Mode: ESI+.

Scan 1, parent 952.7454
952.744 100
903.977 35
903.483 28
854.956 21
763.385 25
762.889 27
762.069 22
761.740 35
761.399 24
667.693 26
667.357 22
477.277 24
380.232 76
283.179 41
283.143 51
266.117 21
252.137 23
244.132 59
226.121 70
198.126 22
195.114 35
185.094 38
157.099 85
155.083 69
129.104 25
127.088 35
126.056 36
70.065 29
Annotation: By mass alone: 129.104 C6H13N2O+, 127.088 C6H11N2O+, 126.056 C6H8NO2+, 70.065 C4H8N+. Formula: undetermined. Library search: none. RT = 170 s

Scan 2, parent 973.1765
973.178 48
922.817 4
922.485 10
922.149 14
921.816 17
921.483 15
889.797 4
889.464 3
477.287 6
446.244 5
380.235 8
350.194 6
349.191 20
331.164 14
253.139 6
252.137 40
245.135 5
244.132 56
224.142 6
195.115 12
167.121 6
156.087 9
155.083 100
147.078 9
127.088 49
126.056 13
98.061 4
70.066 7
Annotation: By mass alone: 126.056 C6H8NO2+, 70.066 C4H8N+. Formula: undetermined. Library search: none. RT = 168 s

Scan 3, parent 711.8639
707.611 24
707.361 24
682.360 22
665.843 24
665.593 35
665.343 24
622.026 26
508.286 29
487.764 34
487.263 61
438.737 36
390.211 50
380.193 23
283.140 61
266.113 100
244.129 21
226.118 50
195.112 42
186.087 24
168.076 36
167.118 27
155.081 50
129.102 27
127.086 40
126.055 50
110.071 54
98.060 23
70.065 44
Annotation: By mass alone: 70.065 C4H8N+. Formula: undetermined. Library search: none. RT = 159 s

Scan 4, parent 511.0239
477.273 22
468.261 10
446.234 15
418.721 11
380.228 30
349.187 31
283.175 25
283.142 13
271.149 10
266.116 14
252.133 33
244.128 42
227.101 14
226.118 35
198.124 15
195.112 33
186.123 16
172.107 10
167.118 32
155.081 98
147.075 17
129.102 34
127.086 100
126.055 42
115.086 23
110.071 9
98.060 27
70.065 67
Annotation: By mass alone: 115.086 C5H11N2O+, 70.065 C4H8N+. Formula: undetermined. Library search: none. RT = 163 s

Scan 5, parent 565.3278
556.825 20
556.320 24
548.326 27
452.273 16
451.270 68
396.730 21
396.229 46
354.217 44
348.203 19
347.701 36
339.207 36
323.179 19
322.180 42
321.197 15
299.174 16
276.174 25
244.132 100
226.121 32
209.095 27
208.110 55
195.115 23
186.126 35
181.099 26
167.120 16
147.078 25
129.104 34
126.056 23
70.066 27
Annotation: By mass alone: 129.104 C6H13N2O+, 126.056 C6H8NO2+, 70.066 C4H8N+. Formula: undetermined. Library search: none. RT = 168 s

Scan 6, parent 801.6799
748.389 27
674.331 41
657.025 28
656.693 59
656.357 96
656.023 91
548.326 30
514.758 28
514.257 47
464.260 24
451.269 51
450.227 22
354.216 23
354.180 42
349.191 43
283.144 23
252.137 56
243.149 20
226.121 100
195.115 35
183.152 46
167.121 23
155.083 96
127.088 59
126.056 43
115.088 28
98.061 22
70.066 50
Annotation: By mass alone: 127.088 C6H11N2O+, 126.056 C6H8NO2+, 115.088 C5H11N2O+, 98.061 C5H8NO+, 70.066 C4H8N+. Formula: undetermined. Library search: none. RT = 179 s

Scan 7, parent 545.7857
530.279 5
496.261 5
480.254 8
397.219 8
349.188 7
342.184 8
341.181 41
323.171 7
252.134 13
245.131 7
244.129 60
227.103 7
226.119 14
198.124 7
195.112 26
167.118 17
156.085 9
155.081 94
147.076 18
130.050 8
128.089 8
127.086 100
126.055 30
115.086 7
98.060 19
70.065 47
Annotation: By mass alone: 147.076 C5H11N2O3+, 130.050 C5H8NO3+, 115.086 C5H11N2O+, 70.065 C4H8N+. Formula: undetermined. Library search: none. RT = 155 s

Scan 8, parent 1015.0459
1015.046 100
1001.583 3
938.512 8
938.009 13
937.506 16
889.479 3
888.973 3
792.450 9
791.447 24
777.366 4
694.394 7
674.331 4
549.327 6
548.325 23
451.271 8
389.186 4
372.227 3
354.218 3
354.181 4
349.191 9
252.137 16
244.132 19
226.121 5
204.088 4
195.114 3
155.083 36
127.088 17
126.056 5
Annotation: By mass alone: 127.088 C6H11N2O+, 126.056 C6H8NO2+. Formula: undetermined. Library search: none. RT = 181 s

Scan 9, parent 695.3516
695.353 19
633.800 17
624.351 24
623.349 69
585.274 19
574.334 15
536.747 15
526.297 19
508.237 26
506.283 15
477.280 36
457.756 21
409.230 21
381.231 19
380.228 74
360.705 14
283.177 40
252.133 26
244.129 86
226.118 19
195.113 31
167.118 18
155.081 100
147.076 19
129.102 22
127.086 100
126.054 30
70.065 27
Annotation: By mass alone: 147.076 C5H11N2O3+, 70.065 C4H8N+. Formula: undetermined. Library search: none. RT = 157 s

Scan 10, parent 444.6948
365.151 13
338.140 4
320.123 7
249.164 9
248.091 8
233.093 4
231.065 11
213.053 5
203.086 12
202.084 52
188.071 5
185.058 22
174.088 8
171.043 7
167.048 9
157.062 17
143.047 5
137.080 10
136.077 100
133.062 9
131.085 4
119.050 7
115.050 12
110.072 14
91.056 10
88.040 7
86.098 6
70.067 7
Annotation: By mass alone: 136.077 C8H10NO+, 88.040 C3H6NO2+. Formula: undetermined. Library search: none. RT = 184 s

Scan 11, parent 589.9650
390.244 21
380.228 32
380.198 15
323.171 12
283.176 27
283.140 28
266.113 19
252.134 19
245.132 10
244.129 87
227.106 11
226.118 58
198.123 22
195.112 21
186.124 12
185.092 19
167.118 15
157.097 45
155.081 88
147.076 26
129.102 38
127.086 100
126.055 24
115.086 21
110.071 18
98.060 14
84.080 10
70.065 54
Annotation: By mass alone: 147.076 C5H11N2O3+, 115.086 C5H11N2O+, 84.080 C5H10N+, 70.065 C4H8N+. Formula: undetermined. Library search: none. RT = 155 s

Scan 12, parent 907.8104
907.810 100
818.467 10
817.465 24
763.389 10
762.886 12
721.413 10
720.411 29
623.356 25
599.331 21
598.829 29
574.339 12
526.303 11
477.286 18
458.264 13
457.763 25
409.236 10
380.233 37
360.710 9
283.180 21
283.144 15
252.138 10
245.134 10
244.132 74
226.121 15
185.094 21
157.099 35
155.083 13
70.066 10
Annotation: By mass alone: 70.066 C4H8N+. Formula: undetermined. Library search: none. RT = 168 s

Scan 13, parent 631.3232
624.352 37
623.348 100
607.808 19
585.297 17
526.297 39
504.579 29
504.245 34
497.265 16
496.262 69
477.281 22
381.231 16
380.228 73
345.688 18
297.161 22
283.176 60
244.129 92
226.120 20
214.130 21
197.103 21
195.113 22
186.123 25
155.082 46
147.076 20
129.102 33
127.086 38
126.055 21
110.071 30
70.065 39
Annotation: By mass alone: 147.076 C5H11N2O3+, 70.065 C4H8N+. Formula: undetermined. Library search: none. RT = 156 s

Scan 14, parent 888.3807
888.380 26 precursor
756.326 7
687.304 6
642.302 6
641.298 16
613.304 6
555.250 4
524.240 10
479.237 11
478.234 40
461.209 7
450.240 8
433.213 7
412.158 4
411.155 20
392.186 5
366.152 19
365.149 100
337.154 8
320.128 7
279.101 8
277.158 12 C20H21O+
249.163 10 C19H21+
248.091 11
203.087 5
202.085 58 C8H8N7+
136.077 20
133.062 5
Annotation: Ion C39H54N9O15+, likely [M+H]+ of C39H53N9O15; structure open. Confidence 0.83. RT = 182 s.
Chance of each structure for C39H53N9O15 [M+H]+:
- 15% CC(C)CC(NC(=O)C(Cc1ccc(O)cc1)NC(=O)C(CC(N)=O)NC(=O)C(N)CO)C(=O)NC(Cc1ccc(O)cc1)C(=O)NC(CC(=O)O)C(=O)NC(CC(N)=O)C(=O)O (in silico)
- 85% other

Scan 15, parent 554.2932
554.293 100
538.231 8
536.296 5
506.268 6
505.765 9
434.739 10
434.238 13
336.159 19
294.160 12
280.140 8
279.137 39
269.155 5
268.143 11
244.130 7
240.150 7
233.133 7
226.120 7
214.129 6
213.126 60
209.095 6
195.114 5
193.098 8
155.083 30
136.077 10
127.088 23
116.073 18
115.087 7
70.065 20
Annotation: By mass alone: 136.077 C8H10NO+, 115.087 C5H11N2O+, 70.065 C4H8N+. Formula: undetermined. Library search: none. RT = 177 s

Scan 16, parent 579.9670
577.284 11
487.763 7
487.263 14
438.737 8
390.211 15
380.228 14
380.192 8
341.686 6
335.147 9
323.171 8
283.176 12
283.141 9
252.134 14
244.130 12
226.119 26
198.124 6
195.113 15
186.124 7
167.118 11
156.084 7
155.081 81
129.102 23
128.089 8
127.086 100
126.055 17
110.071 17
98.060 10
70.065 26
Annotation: By mass alone: 70.065 C4H8N+. Formula: undetermined. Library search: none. RT = 152 s

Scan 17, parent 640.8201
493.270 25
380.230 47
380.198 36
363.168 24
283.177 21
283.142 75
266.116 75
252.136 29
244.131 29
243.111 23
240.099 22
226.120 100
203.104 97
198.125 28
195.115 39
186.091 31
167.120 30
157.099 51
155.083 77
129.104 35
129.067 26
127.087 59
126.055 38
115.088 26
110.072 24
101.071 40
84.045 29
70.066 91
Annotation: By mass alone: 115.088 C5H11N2O+, 101.071 C4H9N2O+, 84.045 C4H6NO+, 70.066 C4H8N+. Formula: undetermined. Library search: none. RT = 171 s

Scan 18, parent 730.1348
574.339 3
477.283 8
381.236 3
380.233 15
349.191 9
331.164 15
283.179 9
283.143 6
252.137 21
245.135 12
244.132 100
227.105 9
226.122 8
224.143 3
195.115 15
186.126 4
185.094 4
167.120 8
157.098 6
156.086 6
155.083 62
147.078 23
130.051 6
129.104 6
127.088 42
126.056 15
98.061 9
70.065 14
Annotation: By mass alone: 126.056 C6H8NO2+, 98.061 C5H8NO+, 70.065 C4H8N+. Formula: undetermined. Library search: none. RT = 168 s

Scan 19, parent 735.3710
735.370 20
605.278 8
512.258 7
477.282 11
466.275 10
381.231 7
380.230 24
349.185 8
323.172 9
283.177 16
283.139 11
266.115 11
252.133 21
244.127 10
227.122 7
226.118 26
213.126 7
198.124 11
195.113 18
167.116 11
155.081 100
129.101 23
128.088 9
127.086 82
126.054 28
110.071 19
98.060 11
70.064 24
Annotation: By mass alone: 70.064 C4H8N+. Formula: undetermined. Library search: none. RT = 163 s

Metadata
Organism: Homo sapiens
Instrument: maXis
Study design: Saliva from ten healthy volunteers was collected at nine time points over a day, with some time points taken before and after tooth brushing. The study profiles saliva metabolite variation over time and with brushing.
Material: saliva
Time: time point 5
Method: Vials
Extract: methanol
Data set: SEED - Saliva Metabolomics
Repository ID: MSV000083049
